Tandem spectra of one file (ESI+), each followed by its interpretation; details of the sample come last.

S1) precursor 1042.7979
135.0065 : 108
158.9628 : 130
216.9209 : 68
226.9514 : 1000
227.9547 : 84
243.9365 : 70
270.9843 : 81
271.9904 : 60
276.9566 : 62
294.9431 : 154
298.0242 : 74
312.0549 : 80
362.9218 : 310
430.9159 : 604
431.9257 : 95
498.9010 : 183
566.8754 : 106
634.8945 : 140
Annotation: Probably not a sample metabolite as such: salt cluster ion, C15H13O28F3Na15+. tR 10.7 min.

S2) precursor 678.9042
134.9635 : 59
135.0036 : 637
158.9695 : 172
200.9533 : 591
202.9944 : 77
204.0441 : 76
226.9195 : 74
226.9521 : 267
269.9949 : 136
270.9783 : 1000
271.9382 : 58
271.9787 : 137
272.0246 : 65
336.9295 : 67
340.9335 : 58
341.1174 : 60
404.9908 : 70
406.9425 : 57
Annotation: Reads as inorganic or metal-containing ion. tR 10.8 min.

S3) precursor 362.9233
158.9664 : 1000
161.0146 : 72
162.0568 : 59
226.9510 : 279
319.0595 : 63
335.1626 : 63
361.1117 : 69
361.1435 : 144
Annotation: Probably not a sample metabolite as such: salt cluster ion, C5HO6F6Na4+. tR 10.8 min.

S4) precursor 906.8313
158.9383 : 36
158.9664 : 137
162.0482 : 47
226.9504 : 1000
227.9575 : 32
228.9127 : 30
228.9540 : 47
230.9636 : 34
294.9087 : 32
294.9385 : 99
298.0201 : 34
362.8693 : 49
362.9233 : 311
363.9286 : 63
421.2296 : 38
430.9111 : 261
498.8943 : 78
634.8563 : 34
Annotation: Probably not a sample metabolite as such: salt cluster ion, C13H13O26Na14+. tR 10.9 min.

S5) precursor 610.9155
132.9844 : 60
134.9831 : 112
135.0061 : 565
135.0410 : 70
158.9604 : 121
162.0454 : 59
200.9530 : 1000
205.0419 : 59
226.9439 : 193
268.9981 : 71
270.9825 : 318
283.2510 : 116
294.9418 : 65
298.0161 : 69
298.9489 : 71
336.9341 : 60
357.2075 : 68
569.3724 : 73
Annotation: Reads as inorganic or metal-containing ion. This scan alone may not settle the call. tR 10.9 min.

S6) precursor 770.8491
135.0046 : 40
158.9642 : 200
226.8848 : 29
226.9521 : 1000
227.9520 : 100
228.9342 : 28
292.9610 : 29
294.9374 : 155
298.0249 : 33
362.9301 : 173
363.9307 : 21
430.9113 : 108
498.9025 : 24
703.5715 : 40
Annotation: Probably not a sample metabolite as such: salt cluster ion, C11H7O18F6Na10+. tR 11.1 min.

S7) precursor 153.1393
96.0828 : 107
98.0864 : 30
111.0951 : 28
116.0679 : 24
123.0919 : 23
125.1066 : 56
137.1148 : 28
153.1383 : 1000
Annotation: The ion is C9H17N2+. This scan alone may not settle the call. tR 11.3 min.

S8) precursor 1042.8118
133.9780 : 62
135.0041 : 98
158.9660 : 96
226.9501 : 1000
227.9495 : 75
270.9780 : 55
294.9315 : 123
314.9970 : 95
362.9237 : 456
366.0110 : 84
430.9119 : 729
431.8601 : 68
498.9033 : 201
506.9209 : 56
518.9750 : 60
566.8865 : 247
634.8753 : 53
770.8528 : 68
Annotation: Probably not a sample metabolite as such: salt cluster ion, C15H13O28F3Na15+. tR 11.3 min.

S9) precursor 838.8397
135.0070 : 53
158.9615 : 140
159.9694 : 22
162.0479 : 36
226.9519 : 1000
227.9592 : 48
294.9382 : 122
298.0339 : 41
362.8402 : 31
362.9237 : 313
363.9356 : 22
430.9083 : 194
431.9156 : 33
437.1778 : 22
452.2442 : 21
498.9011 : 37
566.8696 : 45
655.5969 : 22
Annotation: Probably not a sample metabolite as such: salt cluster ion, C12H8O20F6Na11+. tR 11.3 min.

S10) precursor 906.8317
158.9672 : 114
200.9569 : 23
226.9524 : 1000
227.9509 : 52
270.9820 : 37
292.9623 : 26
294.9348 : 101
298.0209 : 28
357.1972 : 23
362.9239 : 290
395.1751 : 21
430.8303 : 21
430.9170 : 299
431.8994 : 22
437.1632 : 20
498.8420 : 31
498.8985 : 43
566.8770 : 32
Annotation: Probably not a sample metabolite as such: salt cluster ion, C13H13O26Na14+. tR 11.4 min.

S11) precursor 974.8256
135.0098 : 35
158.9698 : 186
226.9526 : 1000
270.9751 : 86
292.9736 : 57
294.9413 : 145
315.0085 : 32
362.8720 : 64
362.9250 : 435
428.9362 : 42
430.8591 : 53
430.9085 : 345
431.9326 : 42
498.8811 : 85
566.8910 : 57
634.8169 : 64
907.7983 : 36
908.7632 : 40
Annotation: Tentative composition C63H108NO6+. This scan alone may not settle the call. Some main peaks are unassigned, so the spectrum may be mixed. tR 11.5 min.

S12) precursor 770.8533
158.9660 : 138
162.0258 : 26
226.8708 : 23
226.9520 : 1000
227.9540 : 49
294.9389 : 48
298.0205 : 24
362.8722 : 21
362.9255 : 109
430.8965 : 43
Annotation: Probably not a sample metabolite as such: salt cluster ion, C11H7O18F6Na10+. tR 11.6 min.

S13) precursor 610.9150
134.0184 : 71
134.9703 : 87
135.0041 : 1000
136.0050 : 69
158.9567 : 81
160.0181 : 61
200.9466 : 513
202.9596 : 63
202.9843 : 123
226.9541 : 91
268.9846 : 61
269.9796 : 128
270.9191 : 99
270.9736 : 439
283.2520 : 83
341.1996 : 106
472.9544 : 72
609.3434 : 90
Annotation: Reads as inorganic or metal-containing ion. This scan alone may not settle the call. tR 11.7 min.

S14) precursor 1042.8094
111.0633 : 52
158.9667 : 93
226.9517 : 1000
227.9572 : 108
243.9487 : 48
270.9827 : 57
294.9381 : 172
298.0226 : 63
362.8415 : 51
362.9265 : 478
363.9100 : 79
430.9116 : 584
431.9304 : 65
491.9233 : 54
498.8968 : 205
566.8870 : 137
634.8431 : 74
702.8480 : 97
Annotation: Probably not a sample metabolite as such: salt cluster ion, C15H13O28F3Na15+. tR 11.8 min.

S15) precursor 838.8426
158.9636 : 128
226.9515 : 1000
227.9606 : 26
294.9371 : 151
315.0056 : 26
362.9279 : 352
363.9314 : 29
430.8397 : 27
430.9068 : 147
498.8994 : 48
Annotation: Probably not a sample metabolite as such: salt cluster ion, C12H8O20F6Na11+. tR 11.9 min.

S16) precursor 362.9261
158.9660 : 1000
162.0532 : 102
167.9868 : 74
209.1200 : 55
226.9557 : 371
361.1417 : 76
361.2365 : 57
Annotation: Probably not a sample metabolite as such: salt cluster ion, C5HO6F6Na4+. tR 11.9 min.

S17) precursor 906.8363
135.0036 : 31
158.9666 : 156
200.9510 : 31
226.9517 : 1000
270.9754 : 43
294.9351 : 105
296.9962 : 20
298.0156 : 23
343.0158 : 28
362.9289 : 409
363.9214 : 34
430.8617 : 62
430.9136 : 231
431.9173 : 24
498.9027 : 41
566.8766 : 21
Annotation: Probably not a sample metabolite as such: salt cluster ion, C13H9O22F6Na12+. This scan alone may not settle the call. tR 12.0 min.

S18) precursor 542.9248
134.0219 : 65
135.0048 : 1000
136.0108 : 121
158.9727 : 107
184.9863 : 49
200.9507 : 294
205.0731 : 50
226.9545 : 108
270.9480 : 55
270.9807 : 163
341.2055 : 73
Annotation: Reads as inorganic or metal-containing ion. This scan alone may not settle the call. tR 12.0 min.

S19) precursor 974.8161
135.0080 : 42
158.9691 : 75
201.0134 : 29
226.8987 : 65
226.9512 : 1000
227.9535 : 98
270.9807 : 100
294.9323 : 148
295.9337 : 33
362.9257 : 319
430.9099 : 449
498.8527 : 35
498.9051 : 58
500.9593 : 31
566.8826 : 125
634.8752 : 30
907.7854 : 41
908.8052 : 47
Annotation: Tentative composition C63H108NO6+. This scan alone may not settle the call. Some main peaks are unassigned, so the spectrum may be mixed. tR 12.0 min.

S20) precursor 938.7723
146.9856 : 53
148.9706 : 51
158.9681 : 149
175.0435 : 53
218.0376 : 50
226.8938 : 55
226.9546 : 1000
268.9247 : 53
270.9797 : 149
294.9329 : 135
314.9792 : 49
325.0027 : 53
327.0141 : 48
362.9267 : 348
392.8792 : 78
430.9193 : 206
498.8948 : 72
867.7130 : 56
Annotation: Probably not a sample metabolite as such: salt cluster ion, C10H17O27P2Na10K2+. This scan alone may not settle the call. tR 12.0 min.

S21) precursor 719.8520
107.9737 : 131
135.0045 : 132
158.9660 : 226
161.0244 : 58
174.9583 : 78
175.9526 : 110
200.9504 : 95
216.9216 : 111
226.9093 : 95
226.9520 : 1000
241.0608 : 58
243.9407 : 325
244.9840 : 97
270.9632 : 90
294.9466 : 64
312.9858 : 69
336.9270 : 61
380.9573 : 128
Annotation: Probably not a sample metabolite as such: salt cluster ion, C9H9NO21Na11+. This scan alone may not settle the call. tR 12.1 min.

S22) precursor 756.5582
146.9836 : 246 <C4H4O4P+>
148.9998 : 23
158.9686 : 53 <CH4O7P+>
164.9897 : 51
184.0744 : 1000
200.9543 : 31
216.9257 : 50
226.9511 : 205
352.8954 : 24
551.4388 : 22
551.4970 : 69
552.4664 : 22
571.5316 : 24
573.4921 : 61 <C37H65O4+>
574.4924 : 35
697.4743 : 87 <C39H70O8P+ loss of C3H9N>
698.4591 : 23
756.5505 : 60 <precursor>
Annotation: Tentative composition C42H79NO8P+. This scan alone may not settle the call. tR 12.2 min.

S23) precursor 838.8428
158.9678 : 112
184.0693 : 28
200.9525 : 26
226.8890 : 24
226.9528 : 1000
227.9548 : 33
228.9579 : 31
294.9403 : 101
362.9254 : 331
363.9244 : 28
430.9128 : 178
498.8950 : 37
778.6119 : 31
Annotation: Probably not a sample metabolite as such: salt cluster ion, C12H8O20F6Na11+. tR 12.3 min.

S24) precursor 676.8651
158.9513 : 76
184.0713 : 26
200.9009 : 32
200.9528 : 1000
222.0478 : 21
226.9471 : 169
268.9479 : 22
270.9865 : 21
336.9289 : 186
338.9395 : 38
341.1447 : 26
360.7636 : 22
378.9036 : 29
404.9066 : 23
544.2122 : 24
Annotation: Reads as inorganic or metal-containing ion. tR 12.3 min.

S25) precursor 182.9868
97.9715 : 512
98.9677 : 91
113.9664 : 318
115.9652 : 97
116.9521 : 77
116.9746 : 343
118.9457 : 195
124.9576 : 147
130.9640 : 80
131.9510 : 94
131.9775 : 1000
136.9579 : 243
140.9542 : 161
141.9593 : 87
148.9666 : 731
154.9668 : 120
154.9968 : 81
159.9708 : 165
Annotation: Reads as inorganic or metal-containing ion. tR 12.6 min.

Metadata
Source given for the study: animalia
Acquired on: maXis
Preparation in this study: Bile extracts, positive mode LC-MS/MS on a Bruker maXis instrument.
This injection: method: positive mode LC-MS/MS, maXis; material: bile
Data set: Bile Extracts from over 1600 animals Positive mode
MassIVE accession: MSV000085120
